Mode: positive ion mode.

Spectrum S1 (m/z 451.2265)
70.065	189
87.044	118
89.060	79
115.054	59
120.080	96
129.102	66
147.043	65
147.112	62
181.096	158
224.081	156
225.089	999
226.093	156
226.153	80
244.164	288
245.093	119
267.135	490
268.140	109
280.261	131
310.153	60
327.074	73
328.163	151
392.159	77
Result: Small ions: 147.112 C6H15N2O2+, 129.102 C6H13N2O+, 120.080 C8H10N+, 115.054 C9H7+, 89.060 C4H9O2+, 87.044 C4H7O2+, 70.065 C4H8N+. Possible markers: 70.065 (proline immonium). Tentative formulas, best first: C20H31N6O6+ (88% of fragment height). It comes off at 10.4 min.

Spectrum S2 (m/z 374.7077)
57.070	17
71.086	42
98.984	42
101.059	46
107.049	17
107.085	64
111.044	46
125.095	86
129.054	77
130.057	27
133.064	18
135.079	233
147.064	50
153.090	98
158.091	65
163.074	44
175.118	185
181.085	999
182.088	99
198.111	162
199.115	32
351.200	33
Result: Small ions: 158.091 C6H12N3O2+, 135.079 C9H11O+, 129.054 C6H9O3+, 125.095 C8H13O+, 107.085 C8H11+. It comes off at 10.7 min.

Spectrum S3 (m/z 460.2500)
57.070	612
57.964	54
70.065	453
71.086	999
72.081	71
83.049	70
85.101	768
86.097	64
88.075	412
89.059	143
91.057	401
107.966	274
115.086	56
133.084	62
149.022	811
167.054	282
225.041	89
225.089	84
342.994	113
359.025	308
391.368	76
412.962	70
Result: Likely siloxane background ion. This scan alone may not settle the call. Confidence 0.93. It comes off at 10.4 min.

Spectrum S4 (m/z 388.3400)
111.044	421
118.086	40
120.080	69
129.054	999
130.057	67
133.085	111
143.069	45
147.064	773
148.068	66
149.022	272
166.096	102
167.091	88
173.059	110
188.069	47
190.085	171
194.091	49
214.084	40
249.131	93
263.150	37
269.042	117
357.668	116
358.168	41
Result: Tentative composition C22H46NO4+. Another ion of the same compound would help confirm this. Confidence 0.67. It comes off at 10.2 min.
Annotated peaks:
  111.044 C6H7O2+
  129.054 C6H9O3+
  143.069 C7H11O3+
  147.064 C6H11O4+

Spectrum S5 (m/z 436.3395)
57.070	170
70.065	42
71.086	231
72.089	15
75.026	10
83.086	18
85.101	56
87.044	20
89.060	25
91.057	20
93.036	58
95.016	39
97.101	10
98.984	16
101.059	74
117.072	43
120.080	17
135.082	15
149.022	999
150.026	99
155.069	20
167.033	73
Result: Likely Diisononyl phthalate, CC(C)CCCCCCOC(=O)c1ccccc1C(=O)OCCCCCCC(C)C or a close isomer (C26H42O4, [M+NH4]+). Confidence 0.84. It comes off at 10.1 min.
Candidates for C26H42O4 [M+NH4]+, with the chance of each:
  0.39 Diisononyl phthalate, CC(C)CCCCCCOC(=O)c1ccccc1C(=O)OCCCCCCC(C)C
  0.06 Bis(3,5,5-trimethylhexyl) phthalate, CC(CCOC(=O)c1ccccc1C(=O)OCCC(C)CC(C)(C)C)CC(C)(C)C
  0.04 Dinonyl phthalate, CCCCCCCCCOC(=O)c1ccccc1C(=O)OCCCCCCCCC
  0.51 other
Annotated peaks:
  57.070 C4H9+
  71.086 C5H11+
  85.101 C6H13+
  101.059 C5H9O2+
  149.022 C8H5O3+
  167.033 C8H7O4+

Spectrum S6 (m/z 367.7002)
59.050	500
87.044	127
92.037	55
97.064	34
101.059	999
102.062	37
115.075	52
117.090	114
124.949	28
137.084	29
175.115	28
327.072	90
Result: Small ions: 117.090 C6H13O2+, 115.075 C6H11O2+, 101.059 C5H9O2+, 87.044 C4H7O2+. It comes off at 10.8 min.

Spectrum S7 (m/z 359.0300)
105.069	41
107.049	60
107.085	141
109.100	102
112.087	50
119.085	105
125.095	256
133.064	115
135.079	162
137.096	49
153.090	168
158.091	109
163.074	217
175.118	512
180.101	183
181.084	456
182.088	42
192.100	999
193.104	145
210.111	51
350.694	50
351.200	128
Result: Small ions: 135.079 C9H11O+, 119.085 C9H11+, 109.100 C8H13+, 107.085 C8H11+, 107.049 C7H7O+. It comes off at 10.8 min.

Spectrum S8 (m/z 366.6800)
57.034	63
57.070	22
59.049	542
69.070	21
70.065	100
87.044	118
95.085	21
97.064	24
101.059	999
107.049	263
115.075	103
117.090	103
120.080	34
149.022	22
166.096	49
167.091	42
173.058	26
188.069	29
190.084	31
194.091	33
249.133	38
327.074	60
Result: Small ions: 117.090 C6H13O2+, 115.075 C6H11O2+, 107.049 C7H7O+, 101.059 C5H9O2+, 87.044 C4H7O2+, 70.065 C4H8N+, 59.049 C3H7O+. It comes off at 10.4 min.

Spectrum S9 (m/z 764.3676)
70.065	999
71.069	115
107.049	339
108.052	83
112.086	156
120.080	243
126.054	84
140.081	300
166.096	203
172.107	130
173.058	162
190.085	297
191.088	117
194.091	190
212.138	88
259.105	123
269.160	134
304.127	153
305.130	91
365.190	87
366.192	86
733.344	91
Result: Likely formula C37H49N9O9 ([M+H]+, ion C37H50N9O9+). Confidence 0.79. It comes off at 10.1 min.
Annotated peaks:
  70.065 C4H8N+
  107.049 C7H7O+
  112.086 C5H10N3+
  120.080 C8H10N+
  126.054 C6H8NO2+
  140.081 C6H10N3O+
  166.096 C8H12N3O+
  172.107 C7H14N3O2+
  173.058 C11H9O2+
  190.085 C11H12NO2+
  194.091 C9H12N3O2+
  212.138 C10H18N3O2+
  259.105 C12H13N5O2+•
  269.160 C12H21N4O3+

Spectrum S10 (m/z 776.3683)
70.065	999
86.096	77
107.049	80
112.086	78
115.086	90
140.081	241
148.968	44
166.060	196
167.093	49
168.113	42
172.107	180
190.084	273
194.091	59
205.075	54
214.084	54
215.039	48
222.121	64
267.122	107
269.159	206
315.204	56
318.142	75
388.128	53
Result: Small ions: 172.107 C7H14N3O2+, 166.060 C7H8N3O2+, 140.081 C6H10N3O+, 115.086 C5H11N2O+, 107.049 C7H7O+, 86.096 C5H12N+, 70.065 C4H8N+. Possible markers: 70.065 (proline immonium). It comes off at 10.1 min.

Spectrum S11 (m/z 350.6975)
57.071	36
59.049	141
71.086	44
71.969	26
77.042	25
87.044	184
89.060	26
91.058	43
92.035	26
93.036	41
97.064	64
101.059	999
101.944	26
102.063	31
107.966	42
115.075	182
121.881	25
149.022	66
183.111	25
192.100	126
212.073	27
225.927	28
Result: Small ions: 115.075 C6H11O2+, 101.059 C5H9O2+, 97.064 C6H9O+, 87.044 C4H7O2+, 59.049 C3H7O+. It comes off at 10.8 min.

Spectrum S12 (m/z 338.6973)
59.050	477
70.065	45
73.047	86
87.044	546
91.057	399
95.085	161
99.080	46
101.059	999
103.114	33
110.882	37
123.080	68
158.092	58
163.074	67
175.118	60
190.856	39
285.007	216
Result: Small ions: 123.080 C8H11O+, 101.059 C5H9O2+, 95.085 C7H11+, 87.044 C4H7O2+. It comes off at 10.7 min.

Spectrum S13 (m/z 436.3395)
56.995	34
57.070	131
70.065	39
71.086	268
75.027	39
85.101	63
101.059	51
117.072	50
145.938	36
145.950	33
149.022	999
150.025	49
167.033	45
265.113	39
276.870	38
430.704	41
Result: Likely Diisononyl phthalate, CC(C)CCCCCCOC(=O)c1ccccc1C(=O)OCCCCCCC(C)C or a close isomer (C26H42O4, [M+NH4]+). Likely class: Benzene and substituted derivatives. Confidence 0.84. It comes off at 10.6 min.
Candidates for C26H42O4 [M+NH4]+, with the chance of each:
  0.40 Diisononyl phthalate, CC(C)CCCCCCOC(=O)c1ccccc1C(=O)OCCCCCCC(C)C
  0.06 Bis(3,5,5-trimethylhexyl) phthalate, CC(CCOC(=O)c1ccccc1C(=O)OCCC(C)CC(C)(C)C)CC(C)(C)C
  0.04 Dinonyl phthalate, CCCCCCCCCOC(=O)c1ccccc1C(=O)OCCCCCCCCC
  0.50 other
Annotated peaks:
  57.070 C4H9+
  71.086 C5H11+
  85.101 C6H13+
  101.059 C5H9O2+
  149.022 C8H5O3+
  167.033 C8H7O4+

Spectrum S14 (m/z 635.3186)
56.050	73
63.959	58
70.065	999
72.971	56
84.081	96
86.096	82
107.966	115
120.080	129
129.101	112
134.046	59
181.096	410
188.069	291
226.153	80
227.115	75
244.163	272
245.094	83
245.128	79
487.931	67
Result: Small ions: 134.046 C5H4N5+, 129.101 C6H13N2O+, 120.080 C8H10N+, 86.096 C5H12N+, 84.081 C5H10N+, 70.065 C4H8N+. Possible markers: 70.065 (proline immonium). It comes off at 10.3 min.

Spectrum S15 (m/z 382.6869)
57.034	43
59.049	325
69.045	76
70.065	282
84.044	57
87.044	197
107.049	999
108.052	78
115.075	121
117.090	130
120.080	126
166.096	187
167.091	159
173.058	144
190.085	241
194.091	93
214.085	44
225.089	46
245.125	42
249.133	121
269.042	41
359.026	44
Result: Small ions: 166.096 C8H12N3O+, 120.080 C8H10N+, 117.090 C6H13O2+, 115.075 C6H11O2+, 107.049 C7H7O+, 87.044 C4H7O2+, 84.044 C4H6NO+, 70.065 C4H8N+, 69.045 C3H5N2+, 59.049 C3H7O+. Possible markers: 70.065 (proline immonium). It comes off at 10.1 min.

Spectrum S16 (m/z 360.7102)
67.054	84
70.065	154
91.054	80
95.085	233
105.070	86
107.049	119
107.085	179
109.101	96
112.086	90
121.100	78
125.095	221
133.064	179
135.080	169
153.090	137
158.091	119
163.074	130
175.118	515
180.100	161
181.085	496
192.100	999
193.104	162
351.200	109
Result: Small ions: 158.091 C6H12N3O2+, 135.080 C9H11O+, 125.095 C8H13O+, 121.100 C9H13+, 112.086 C5H10N3+, 109.101 C8H13+, 107.085 C8H11+, 107.049 C7H7O+, 105.070 C8H9+, 95.085 C7H11+, 91.054 C7H7+, 70.065 C4H8N+, 67.054 C5H7+. Possible markers: 70.065 (proline immonium). It comes off at 10.7 min.

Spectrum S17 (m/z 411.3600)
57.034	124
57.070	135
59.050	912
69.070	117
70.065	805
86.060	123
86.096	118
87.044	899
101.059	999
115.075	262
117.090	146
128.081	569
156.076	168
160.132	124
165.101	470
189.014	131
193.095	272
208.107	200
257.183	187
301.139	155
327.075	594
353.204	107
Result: Small ions: 156.076 C6H10N3O2+, 128.081 C5H10N3O+, 117.090 C6H13O2+, 115.075 C6H11O2+, 101.059 C5H9O2+, 87.044 C4H7O2+, 86.096 C5H12N+, 86.060 C4H8NO+, 70.065 C4H8N+, 69.070 C5H9+. Possible markers: 70.065 (proline immonium). It comes off at 10.4 min.

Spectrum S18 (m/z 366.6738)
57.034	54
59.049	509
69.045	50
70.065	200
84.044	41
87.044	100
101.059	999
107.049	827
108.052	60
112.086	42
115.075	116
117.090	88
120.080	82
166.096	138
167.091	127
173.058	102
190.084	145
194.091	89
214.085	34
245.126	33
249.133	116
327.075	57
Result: Small ions: 166.096 C8H12N3O+, 120.080 C8H10N+, 117.090 C6H13O2+, 115.075 C6H11O2+, 107.049 C7H7O+, 101.059 C5H9O2+, 87.044 C4H7O2+, 70.065 C4H8N+, 69.045 C3H5N2+, 59.049 C3H7O+, 57.034 C3H5O+. Possible markers: 70.065 (proline immonium). It comes off at 10.1 min.

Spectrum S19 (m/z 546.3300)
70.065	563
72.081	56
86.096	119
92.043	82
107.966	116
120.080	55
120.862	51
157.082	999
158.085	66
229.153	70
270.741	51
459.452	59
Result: Small ions: 120.080 C8H10N+, 86.096 C5H12N+, 72.081 C4H10N+, 70.065 C4H8N+. Possible markers: 70.065 (proline immonium). It comes off at 10.6 min.

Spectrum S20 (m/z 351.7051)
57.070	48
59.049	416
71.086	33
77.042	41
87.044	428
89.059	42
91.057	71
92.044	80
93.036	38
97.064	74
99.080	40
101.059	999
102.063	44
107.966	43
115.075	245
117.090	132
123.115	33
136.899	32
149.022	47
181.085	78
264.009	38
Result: Small ions: 117.090 C6H13O2+, 115.075 C6H11O2+, 101.059 C5H9O2+, 97.064 C6H9O+, 87.044 C4H7O2+, 59.049 C3H7O+. It comes off at 10.6 min.

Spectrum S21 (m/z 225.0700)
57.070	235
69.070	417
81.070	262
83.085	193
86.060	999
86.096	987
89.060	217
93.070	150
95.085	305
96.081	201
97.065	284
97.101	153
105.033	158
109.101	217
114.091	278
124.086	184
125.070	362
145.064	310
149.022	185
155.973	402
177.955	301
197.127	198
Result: Small ions: 125.070 C6H9N2O+, 109.101 C8H13+, 97.065 C6H9O+, 96.081 C6H10N+, 95.085 C7H11+, 93.070 C7H9+, 86.060 C4H8NO+, 83.085 C6H11+, 81.070 C6H9+, 69.070 C5H9+. Tentative formulas, best first: C6H13N2O7+ (50% of fragment height). It comes off at 10.3 min.

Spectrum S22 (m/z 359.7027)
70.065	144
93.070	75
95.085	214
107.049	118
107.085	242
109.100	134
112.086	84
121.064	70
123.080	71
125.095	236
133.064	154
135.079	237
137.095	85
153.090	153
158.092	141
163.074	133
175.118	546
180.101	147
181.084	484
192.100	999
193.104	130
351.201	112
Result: Small ions: 158.092 C6H12N3O2+, 137.095 C9H13O+, 125.095 C8H13O+, 123.080 C8H11O+, 121.064 C8H9O+, 112.086 C5H10N3+, 109.100 C8H13+, 107.085 C8H11+, 107.049 C7H7O+, 95.085 C7H11+, 93.070 C7H9+, 70.065 C4H8N+. It comes off at 10.7 min.

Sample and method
Organism: Theonella swinhoei
Acquired on: Q Exactive
Strain: yellow chemotype
Material: whole sponge extract
Study: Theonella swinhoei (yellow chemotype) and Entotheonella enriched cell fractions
